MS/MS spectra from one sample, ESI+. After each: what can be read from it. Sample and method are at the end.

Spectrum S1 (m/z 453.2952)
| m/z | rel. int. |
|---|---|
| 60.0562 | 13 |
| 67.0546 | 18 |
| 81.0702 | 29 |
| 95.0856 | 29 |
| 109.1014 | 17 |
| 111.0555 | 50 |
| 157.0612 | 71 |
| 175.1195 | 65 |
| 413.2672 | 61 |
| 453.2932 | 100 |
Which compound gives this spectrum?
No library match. No confident formula. By mass alone: 111.0555 C5H7N2O+, 109.1014 C8H13+, 95.0856 C7H11+, 81.0702 C6H9+, 67.0546 C5H7+. tR 227 s.

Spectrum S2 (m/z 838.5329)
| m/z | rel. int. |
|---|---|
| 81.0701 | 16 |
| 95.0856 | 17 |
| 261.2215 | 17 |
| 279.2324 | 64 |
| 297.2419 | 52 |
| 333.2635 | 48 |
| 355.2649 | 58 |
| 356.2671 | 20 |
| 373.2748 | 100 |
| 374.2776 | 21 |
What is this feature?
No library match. No confident formula. By mass alone: 95.0856 C7H11+, 81.0701 C6H9+. tR 227 s.

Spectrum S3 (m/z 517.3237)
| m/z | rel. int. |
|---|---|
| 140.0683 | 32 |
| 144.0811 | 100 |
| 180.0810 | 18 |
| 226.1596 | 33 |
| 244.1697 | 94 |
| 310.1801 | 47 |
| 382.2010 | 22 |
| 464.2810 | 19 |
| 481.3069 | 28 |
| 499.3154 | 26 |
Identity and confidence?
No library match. No confident formula. Precursor loses H2O to 499.3154. By mass alone: 144.0811 C10H10N+. tR 220 s.

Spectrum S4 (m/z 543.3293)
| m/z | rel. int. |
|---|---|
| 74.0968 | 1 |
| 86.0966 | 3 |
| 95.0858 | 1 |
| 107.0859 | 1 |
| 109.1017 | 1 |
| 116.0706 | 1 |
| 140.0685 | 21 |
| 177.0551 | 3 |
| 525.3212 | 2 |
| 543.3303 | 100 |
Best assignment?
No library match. No confident formula. Precursor loses H2O to 525.3212. By mass alone: 86.0966 C5H12N+. tR 221 s.

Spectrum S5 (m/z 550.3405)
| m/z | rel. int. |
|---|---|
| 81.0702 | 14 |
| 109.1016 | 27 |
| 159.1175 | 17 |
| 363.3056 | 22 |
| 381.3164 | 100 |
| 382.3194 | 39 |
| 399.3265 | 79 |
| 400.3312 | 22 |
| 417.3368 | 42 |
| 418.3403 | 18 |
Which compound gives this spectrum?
Likely formula C27H48O8S ([M+NH4]+, ion C27H52NO8S+). tR 232 s.

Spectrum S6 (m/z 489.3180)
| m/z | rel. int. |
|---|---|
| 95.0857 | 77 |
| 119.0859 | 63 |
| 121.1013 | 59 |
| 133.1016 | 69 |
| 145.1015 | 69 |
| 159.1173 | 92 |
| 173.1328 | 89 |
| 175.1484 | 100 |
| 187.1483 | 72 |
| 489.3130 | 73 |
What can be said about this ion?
Likely formula C29H44O6 ([M+H]+, ion C29H45O6+). Confidence 0.78. tR 230 s.
Candidates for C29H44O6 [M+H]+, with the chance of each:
- CC1(C)CCC2(C(=O)O)CCC3=C(CCC4C3(C)CCC3C4(C)CC(O)C(O)C3(C)C(=O)O)C2C1: 0.28
- something else: 0.72
Annotated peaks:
- 95.0857 = C7H11+
- 119.0859 = C9H11+
- 121.1013 = C9H13+
- 133.1016 = C10H13+
- 145.1015 = C11H13+
- 159.1173 = C12H15+
- 173.1328 = C13H17+
- 175.1484 = C13H19+
- 187.1483 = C14H19+

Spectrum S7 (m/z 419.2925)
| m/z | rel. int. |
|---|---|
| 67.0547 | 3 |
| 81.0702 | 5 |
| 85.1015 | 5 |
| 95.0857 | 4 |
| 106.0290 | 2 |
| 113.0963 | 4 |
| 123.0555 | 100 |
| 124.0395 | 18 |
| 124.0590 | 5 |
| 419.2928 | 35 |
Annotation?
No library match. Formula candidates: C24H39N2O4+ (91% of fragment height). By mass alone: 85.1015 C6H13+, 81.0702 C6H9+. tR 223 s.

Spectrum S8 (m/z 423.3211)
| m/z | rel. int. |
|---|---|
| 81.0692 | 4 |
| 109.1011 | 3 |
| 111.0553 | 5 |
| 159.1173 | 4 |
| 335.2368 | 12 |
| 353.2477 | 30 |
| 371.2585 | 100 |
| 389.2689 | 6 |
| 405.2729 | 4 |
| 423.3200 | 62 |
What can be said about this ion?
Best ion formula, uncertain: C24H43N2O4+. Another ion of the same compound would help confirm this. Some main peaks are unassigned, so the spectrum may be mixed. tR 218 s.

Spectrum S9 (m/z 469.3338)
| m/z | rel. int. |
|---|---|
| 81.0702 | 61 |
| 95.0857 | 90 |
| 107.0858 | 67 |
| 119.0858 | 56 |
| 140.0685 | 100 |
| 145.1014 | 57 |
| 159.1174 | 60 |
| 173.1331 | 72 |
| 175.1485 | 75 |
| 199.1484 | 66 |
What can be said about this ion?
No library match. No confident formula. By mass alone: 173.1331 C13H17+, 159.1174 C12H15+, 145.1014 C11H13+, 119.0858 C9H11+, 107.0858 C8H11+, 95.0857 C7H11+, 81.0702 C6H9+. tR 232 s.

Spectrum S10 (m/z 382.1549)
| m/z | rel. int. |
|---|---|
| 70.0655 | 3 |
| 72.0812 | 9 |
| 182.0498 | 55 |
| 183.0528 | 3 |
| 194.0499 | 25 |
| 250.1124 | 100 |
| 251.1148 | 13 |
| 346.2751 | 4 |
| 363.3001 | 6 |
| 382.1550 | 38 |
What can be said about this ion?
Likely CSc1nc(NCC=C(C)C)c2ncn(C3OC(CO)C(O)C3O)c2n1 (C16H23N5O4S, [M+H]+). Likely class: Purine nucleosides. Confidence 0.74. tR 222 s.
Candidates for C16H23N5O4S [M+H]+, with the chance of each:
- CSc1nc(NCC=C(C)C)c2ncn(C3OC(CO)C(O)C3O)c2n1: 0.74
- something else: 0.26
Annotated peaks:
- 72.0812 = C4H10N+
- 182.0498 = C6H8N5S+
- 194.0499 = C7H8N5S+
- 250.1124 = C11H16N5S+ from *n1cnc2c(NCC=C(C)C)nc(SC)nc21
- 382.1550 = precursor

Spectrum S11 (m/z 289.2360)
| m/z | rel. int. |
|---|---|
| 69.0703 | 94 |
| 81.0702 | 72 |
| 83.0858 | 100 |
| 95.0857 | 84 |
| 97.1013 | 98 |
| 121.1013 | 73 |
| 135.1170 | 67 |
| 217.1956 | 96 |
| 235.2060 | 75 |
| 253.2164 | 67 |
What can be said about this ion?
Likely formula C16H32O4 ([M+H]+, ion C16H33O4+). Likely class: Fatty Acyls. Confidence 1.00. tR 237 s.
Candidates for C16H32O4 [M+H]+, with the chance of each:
- 10,16-dihydroxyhexadecanoic acid, O=C(O)CCCCCCCCC(O)CCCCCCO: 0.13
- 9,16-dihydroxy-palmitic acid, O=C(O)CCCCCCCC(O)CCCCCCCO: 0.05
- 11,16-dihydroxyhexadecanoic acid, O=C(O)CCCCCCCCCC(O)CCCCCO: 0.03
- something else: 0.79
Annotated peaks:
- 69.0703 = C5H9+
- 81.0702 = C6H9+
- 83.0858 = C6H11+
- 95.0857 = C7H11+
- 97.1013 = C7H13+
- 121.1013 = C9H13+
- 135.1170 = C10H15+
- 217.1956 = C16H25+ loss of H8O4
- 235.2060 = C16H27O+ loss of 3 H2O
- 253.2164 = C16H29O2+ loss of 2 H2O

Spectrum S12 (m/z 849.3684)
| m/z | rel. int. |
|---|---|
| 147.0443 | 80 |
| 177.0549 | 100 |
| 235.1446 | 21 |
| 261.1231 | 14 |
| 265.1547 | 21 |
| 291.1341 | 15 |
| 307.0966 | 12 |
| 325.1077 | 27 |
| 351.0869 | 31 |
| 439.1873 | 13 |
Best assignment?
Best ion formula, uncertain: C47H53N4O11+. Confidence 0.77. tR 227 s.
Annotated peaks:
- 147.0443 = C9H7O2+
- 177.0549 = C10H9O3+
- 235.1446 = C13H19N2O2+
- 261.1231 = C14H17N2O3+
- 265.1547 = C14H21N2O3+
- 291.1341 = C15H19N2O4+
- 439.1873 = C24H27N2O6+

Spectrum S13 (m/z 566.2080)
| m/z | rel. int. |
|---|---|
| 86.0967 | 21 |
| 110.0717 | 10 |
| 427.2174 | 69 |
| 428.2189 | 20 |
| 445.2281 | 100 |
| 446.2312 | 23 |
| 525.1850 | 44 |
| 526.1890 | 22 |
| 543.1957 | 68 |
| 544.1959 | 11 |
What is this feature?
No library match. No confident formula. By mass alone: 86.0967 C5H12N+. Commonly read as 86.0967 (leucine or isoleucine immonium), though other structures fit. tR 219 s.

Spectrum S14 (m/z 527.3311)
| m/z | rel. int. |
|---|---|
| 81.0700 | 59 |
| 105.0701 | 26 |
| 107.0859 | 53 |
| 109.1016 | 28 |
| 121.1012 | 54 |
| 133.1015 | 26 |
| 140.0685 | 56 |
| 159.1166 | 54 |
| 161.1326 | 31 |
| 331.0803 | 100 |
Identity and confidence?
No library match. No confident formula. By mass alone: 161.1326 C12H17+, 159.1166 C12H15+, 133.1015 C10H13+, 121.1012 C9H13+, 109.1016 C8H13+, 107.0859 C8H11+, 105.0701 C8H9+, 81.0700 C6H9+. tR 233 s.

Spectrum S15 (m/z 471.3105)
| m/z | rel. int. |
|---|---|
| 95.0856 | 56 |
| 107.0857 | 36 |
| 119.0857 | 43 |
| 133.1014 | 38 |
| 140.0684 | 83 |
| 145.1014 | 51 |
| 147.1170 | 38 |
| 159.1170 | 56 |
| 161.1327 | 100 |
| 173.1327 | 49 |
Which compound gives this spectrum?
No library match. No confident formula. By mass alone: 173.1327 C13H17+, 161.1327 C12H17+, 159.1170 C12H15+, 147.1170 C11H15+, 145.1014 C11H13+, 133.1014 C10H13+, 119.0857 C9H11+, 107.0857 C8H11+, 95.0856 C7H11+. tR 216 s.

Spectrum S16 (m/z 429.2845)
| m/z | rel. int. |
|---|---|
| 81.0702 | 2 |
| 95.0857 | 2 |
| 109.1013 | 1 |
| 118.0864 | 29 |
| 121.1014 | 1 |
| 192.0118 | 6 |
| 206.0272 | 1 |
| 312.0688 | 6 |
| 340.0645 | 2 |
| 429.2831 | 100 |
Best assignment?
Best ion formula, uncertain: C21H42NaO7+. Another ion of the same compound would help confirm this. tR 229 s.

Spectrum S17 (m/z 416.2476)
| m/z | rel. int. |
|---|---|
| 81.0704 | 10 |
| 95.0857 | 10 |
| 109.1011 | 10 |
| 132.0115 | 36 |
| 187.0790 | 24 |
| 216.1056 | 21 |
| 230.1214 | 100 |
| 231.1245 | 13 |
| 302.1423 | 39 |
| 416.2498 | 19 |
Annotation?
Best ion formula, uncertain: C21H38NO5S+. A better scan would help confirm this. Confidence 0.60. tR 235 s.
Annotated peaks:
- 81.0704 = C6H9+
- 95.0857 = C7H11+
- 109.1011 = C8H13+
- 132.0115 = C4H6NO2S+
- 187.0790 = C9H15O2S+
- 216.1056 = C10H18NO2S+
- 230.1214 = C11H20NO2S+
- 302.1423 = C14H24NO4S+
- 416.2498 = precursor

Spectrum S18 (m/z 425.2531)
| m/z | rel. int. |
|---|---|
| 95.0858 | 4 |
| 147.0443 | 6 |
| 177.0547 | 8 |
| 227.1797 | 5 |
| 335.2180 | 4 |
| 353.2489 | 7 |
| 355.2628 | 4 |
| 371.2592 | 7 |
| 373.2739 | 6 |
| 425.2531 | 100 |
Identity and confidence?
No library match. No confident formula. By mass alone: 95.0858 C7H11+. tR 216 s.

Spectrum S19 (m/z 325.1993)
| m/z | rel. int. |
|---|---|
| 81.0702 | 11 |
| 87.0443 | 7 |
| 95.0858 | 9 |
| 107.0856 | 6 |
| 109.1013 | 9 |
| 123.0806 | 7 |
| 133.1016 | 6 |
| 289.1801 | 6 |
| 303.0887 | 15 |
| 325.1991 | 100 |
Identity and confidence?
Composition C18H29O5+; not identified further. A better scan would help confirm this. Confidence 0.94. tR 231 s.
Annotated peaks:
- 81.0702 = C6H9+
- 87.0443 = C4H7O2+
- 95.0858 = C7H11+
- 107.0856 = C8H11+
- 109.1013 = C8H13+
- 123.0806 = C8H11O+
- 133.1016 = C10H13+
- 289.1801 = C18H25O3+ loss of 2 H2O
- 325.1991 = precursor

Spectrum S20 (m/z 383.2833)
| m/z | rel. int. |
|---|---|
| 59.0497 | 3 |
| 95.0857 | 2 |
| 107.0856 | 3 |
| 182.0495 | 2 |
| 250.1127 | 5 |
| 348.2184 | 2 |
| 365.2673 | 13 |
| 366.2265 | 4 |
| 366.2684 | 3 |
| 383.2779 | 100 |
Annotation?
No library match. No confident formula. By mass alone: 107.0856 C8H11+, 95.0857 C7H11+, 59.0497 C3H7O+. tR 219 s.

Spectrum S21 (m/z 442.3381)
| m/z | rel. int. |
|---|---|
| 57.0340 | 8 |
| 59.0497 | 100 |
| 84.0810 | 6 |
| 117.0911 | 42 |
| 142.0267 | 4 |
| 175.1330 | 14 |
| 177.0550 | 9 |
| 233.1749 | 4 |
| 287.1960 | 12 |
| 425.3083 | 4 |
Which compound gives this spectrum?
Likely PPG (7), CC(O)COC(C)COC(C)COC(C)COC(C)COC(C)COC(C)CO (C21H44O8, [M+NH4]+). Likely class: Organooxygen compounds. Confidence 0.83. tR 218 s.
Candidates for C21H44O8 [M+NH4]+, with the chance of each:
- PPG (7), CC(O)COC(C)COC(C)COC(C)COC(C)COC(C)COC(C)CO: 0.83
- CC(O)COCC(C)OCC(C)OCC(C)OCC(C)OCC(C)OCC(C)O: 0.03
- something else: 0.14
Annotated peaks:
- 57.0340 = C3H5O+
- 59.0497 = C3H7O+
- 117.0911 = C6H13O2+
- 175.1330 = C9H19O3+
- 233.1749 = C12H25O4+

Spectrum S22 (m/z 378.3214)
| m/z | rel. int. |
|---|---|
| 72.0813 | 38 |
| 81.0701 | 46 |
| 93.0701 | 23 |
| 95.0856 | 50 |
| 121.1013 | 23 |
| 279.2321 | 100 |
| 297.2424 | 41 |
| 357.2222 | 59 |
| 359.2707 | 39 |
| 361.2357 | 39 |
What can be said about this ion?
Best ion formula, uncertain: C20H44NO5+. Confidence 0.78. tR 226 s.
Annotated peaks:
- 81.0701 = C6H9+
- 93.0701 = C7H9+
- 95.0856 = C7H11+
- 121.1013 = C9H13+
- 279.2321 = C18H31O2+ loss of C2H13NO3
- 297.2424 = C18H33O3+ loss of C2H11NO2

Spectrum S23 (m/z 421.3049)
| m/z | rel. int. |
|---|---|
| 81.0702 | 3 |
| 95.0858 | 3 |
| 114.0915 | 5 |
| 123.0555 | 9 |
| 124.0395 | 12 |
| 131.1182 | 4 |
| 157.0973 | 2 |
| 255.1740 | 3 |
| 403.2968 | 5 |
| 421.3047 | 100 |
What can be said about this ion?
Likely formula C22H42N2O4 ([M+Na]+, ion C22H42N2NaO4+). Another ion of the same compound would help confirm this. Confidence 0.86. tR 235 s.
Annotated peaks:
- 81.0702 = C6H9+
- 95.0858 = C7H11+
- 114.0915 = C6H12NO+
- 123.0555 = C6H7N2O+
- 124.0395 = C6H6NO2+
- 131.1182 = C6H15N2O+
- 157.0973 = C7H13N2O2+
- 421.3047 = precursor

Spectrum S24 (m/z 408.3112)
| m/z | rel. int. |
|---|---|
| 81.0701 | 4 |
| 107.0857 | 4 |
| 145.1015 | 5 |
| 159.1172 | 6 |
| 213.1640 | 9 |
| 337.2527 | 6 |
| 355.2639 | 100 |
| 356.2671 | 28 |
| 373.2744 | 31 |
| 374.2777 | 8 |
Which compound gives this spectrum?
[M+NH4]+ of C24H38O4; a weak lead is 7alpha-hydroxy-3-oxo-5beta-cholan-24-oate, CC(CCC(=O)O)C1CCC2C3C(O)CC4CC(=O)CCC4(C)C3CCC12C or something close to it. Likely class: Steroids and steroid derivatives. Confidence 0.69. tR 224 s.
Candidates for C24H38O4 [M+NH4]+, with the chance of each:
- Apocholic acid, CC(CCC(=O)O)C1CCC2=C3CCC4CC(O)CCC4(C)C3CC(O)C21C: 0.30
- 7alpha-hydroxy-3-oxo-5beta-cholan-24-oate, CC(CCC(=O)O)C1CCC2C3C(O)CC4CC(=O)CCC4(C)C3CCC12C: 0.12
- something else: 0.58
Annotated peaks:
- 81.0701 = C6H9+
- 107.0857 = C8H11+
- 145.1015 = C11H13+
- 159.1172 = C12H15+
- 213.1640 = C16H21+
- 337.2527 = C24H33O+ loss of H9NO3
- 355.2639 = C24H35O2+ loss of 2 H2O + NH3
- 373.2744 = C24H37O3+ loss of H2O + NH3

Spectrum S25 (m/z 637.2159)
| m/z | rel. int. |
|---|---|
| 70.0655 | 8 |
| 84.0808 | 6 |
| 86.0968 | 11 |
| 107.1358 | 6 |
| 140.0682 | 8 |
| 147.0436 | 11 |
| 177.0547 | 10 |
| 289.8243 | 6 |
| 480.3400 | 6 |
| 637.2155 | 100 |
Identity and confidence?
Best ion formula, uncertain: C34H34N2NaO9+. Another ion of the same compound would help confirm this. Confidence 0.74. tR 230 s.
Annotated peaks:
- 70.0655 = C4H8N+
- 84.0808 = C5H10N+
- 86.0968 = C5H12N+
- 140.0682 = C5H11NNaO2+
- 147.0436 = C9H7O2+
- 177.0547 = C10H9O3+
- 637.2155 = precursor

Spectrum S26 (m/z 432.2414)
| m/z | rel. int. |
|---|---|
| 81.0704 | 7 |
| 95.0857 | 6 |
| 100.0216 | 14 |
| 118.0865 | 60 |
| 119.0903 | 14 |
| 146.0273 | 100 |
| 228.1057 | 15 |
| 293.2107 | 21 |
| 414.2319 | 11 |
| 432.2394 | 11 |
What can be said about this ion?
Likely formula C21H37NO6S ([M+H]+, ion C21H38NO6S+). A better scan would help confirm this. Confidence 0.70. tR 226 s.
Annotated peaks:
- 81.0704 = C6H9+
- 95.0857 = C7H11+
- 100.0216 = C4H6NS+
- 118.0865 = C5H12NO2+
- 146.0273 = C5H8NO2S+
- 228.1057 = C11H18NO2S+
- 293.2107 = C18H29O3+
- 414.2319 = C21H36NO5S+ loss of H2O
- 432.2394 = precursor

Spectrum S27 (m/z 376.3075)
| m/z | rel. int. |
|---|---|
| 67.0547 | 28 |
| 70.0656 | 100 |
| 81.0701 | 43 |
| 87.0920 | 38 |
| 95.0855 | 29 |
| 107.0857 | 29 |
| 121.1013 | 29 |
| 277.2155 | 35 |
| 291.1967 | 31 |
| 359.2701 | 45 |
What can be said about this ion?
Best ion formula, uncertain: C20H42NO5+. Confidence 0.59. tR 230 s.
Annotated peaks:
- 67.0547 = C5H7+
- 81.0701 = C6H9+
- 95.0855 = C7H11+
- 107.0857 = C8H11+
- 121.1013 = C9H13+
- 277.2155 = C18H29O2+ loss of C2H13NO3

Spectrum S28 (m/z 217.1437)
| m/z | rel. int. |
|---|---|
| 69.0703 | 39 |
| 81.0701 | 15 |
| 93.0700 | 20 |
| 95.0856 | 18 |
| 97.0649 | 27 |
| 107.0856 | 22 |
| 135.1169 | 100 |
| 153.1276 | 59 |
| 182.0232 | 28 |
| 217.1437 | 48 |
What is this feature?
Likely Undecanedioic acid, O=C(O)CCCCCCCCCC(=O)O (C11H20O4, [M+H]+). Confidence 0.85. tR 215 s.
Candidates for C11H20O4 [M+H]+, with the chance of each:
- Undecanedioic acid, O=C(O)CCCCCCCCCC(=O)O: 0.85
- something else: 0.15
Annotated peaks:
- 69.0703 = C5H9+
- 81.0701 = C6H9+
- 93.0700 = C7H9+
- 95.0856 = C7H11+
- 97.0649 = C6H9O+
- 107.0856 = C8H11+
- 135.1169 = C10H15+ loss of CH6O4
- 153.1276 = C10H17O+ loss of CH2O2 + H2O
- 217.1437 = precursor

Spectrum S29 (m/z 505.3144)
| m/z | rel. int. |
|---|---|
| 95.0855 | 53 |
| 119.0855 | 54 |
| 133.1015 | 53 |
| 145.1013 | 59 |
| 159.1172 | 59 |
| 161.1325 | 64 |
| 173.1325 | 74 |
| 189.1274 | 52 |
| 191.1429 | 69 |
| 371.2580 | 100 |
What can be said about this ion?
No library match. No confident formula. By mass alone: 173.1325 C13H17+, 161.1325 C12H17+, 159.1172 C12H15+, 145.1013 C11H13+, 133.1015 C10H13+, 119.0855 C9H11+, 95.0855 C7H11+. tR 215 s.

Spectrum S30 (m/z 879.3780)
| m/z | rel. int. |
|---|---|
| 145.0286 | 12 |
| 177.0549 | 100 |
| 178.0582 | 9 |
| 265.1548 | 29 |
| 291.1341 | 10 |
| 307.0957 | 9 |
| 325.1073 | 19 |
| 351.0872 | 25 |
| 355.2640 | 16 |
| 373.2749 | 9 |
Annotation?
Best ion formula, uncertain: C48H55N4O12+. Confidence 0.89. tR 225 s.
Annotated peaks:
- 145.0286 = C9H5O2+
- 177.0549 = C10H9O3+
- 265.1548 = C14H21N2O3+
- 291.1341 = C15H19N2O4+
- 355.2640 = C24H35O2+
- 373.2749 = C24H37O3+

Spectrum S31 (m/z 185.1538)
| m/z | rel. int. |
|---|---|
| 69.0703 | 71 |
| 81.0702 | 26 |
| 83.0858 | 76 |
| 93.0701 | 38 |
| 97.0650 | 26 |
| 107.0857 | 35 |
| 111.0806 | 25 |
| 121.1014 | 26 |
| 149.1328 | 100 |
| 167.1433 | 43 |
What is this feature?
[M+H]+ of C11H20O2; probably delta-Undecalactone, CCCCCCC1CCCC(=O)O1 or a near isomer. Confidence 0.80. tR 230 s.
Candidates, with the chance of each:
- delta-Undecalactone, CCCCCCC1CCCC(=O)O1 as [M+H]+: 0.31
- 11-hydroxyundecanoic acid, O=C(O)CCCCCCCCCCO as [M+H-H2O]+: 0.06
- CCCCCCC1(C)CCC(=O)O1 as [M+H]+: 0.04
- something else: 0.59
Annotated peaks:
- 69.0703 = C5H9+
- 81.0702 = C6H9+
- 83.0858 = C6H11+
- 93.0701 = C7H9+ loss of C4H12O2
- 97.0650 = C6H9O+ loss of C5H12O
- 107.0857 = C8H11+ loss of C3H10O2
- 111.0806 = C7H11O+ loss of C4H10O
- 121.1014 = C9H13+ loss of C2H8O2
- 149.1328 = C11H17+ loss of 2 H2O
- 167.1433 = C11H19O+ loss of H2O

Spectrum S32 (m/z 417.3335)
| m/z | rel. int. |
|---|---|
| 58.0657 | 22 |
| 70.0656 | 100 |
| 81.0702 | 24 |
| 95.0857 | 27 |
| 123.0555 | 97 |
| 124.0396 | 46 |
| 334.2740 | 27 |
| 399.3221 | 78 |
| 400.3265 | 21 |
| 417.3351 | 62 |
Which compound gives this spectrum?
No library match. Formula candidates: C22H45N2O5+ (95% of fragment height). Top candidate: [M+H]+ of C22H44N2O5. Under C22H45N2O5+: fragments: 399.3221 C22H43N2O4+, 334.2740 C21H36NO2+, 124.0396 C6H6NO2+, 123.0555 C6H7N2O+, 95.0857 C7H11+, 81.0702 C6H9+, 70.0656 C4H8N+, 58.0657 C3H8N+. Precursor loses H2O to 399.3221. tR 220 s.

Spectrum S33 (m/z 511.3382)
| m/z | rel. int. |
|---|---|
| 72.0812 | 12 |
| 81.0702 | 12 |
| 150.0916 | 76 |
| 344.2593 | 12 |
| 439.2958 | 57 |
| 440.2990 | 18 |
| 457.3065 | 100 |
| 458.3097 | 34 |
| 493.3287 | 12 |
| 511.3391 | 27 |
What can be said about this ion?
Likely formula C27H46N2O7 ([M+H]+, ion C27H47N2O7+). Confidence 0.76. tR 233 s.
Annotated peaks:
- 72.0812 = C4H10N+
- 81.0702 = C6H9+
- 150.0916 = C9H12NO+
- 344.2593 = C22H34NO2+
- 439.2958 = C27H39N2O3+ loss of H8O4
- 457.3065 = C27H41N2O4+ loss of 3 H2O
- 493.3287 = C27H45N2O6+ loss of H2O
- 511.3391 = precursor

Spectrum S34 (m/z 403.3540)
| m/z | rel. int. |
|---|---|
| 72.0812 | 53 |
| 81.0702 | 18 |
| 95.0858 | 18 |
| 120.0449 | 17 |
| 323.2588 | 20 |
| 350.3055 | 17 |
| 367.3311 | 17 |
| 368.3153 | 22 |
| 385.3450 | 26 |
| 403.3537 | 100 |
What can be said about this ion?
Likely formula C22H46N2O4 ([M+H]+, ion C22H47N2O4+). Likely class: Fatty Acyls. Confidence 0.81. tR 233 s.
Annotated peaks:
- 72.0812 = C4H10N+
- 81.0702 = C6H9+
- 95.0858 = C7H11+
- 120.0449 = C7H6NO+
- 350.3055 = C22H40NO2+ loss of 2 H2O + NH3
- 367.3311 = C22H43N2O2+ loss of 2 H2O
- 368.3153 = C22H42NO3+ loss of H2O + NH3
- 385.3450 = C22H45N2O3+ loss of H2O
- 403.3537 = precursor

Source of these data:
Organism: Mus musculus
Acquired on: Q Exactive
Sample: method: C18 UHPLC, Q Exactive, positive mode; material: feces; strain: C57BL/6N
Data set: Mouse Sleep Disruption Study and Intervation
Tags: Sleep Disruption
